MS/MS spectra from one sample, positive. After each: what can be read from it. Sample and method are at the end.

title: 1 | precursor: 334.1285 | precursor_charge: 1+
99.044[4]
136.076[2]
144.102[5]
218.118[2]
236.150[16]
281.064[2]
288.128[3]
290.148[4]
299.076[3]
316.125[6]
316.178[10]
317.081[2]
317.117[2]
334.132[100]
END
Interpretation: Low-mass fragments fit 144.102 C7H14NO2+, 136.076 C8H10NO+, 99.044 C5H7O2+. No formula scored well. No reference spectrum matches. RT = 1.5 min

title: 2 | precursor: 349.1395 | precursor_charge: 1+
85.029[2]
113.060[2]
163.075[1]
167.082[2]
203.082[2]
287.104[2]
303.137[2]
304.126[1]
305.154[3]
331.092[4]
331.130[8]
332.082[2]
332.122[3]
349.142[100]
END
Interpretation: Neutral losses: C6H10O4 to 203.082. Low-mass fragments fit 167.082 C8H11N2O2+, 113.060 C6H9O2+, 85.029 C4H5O2+. No formula scored well. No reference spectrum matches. RT = 1.7 min

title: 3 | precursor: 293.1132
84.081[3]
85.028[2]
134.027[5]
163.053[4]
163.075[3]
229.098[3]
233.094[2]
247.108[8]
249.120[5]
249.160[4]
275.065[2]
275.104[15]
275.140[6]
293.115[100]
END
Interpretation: Neutral losses: H2O to 275.104, CH2O2 to 247.108, CH2O2 + H2O to 229.098. Main product ions: 247.108 C13H15N2O3+, 229.098 C13H13N2O2+, 163.075 C10H11O2+, 163.053 C13H7+, 85.028 C4H5O2+, 84.081 C5H10N+. Ion formula C14H17N2O5+; adduct and structure open. RT = 1.8 min

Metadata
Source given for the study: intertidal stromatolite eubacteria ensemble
Instrument: Q Exactive
Preparation in this study: Water filtered, solid-phase extracted (PPL), eluted with methanol; reverse-phase C18 LC-MS on Q Exactive, positive electrospray.
Setting: stromatolite barrage pool
Site: S3
Material: pool water (dissolved organic matter)
Method: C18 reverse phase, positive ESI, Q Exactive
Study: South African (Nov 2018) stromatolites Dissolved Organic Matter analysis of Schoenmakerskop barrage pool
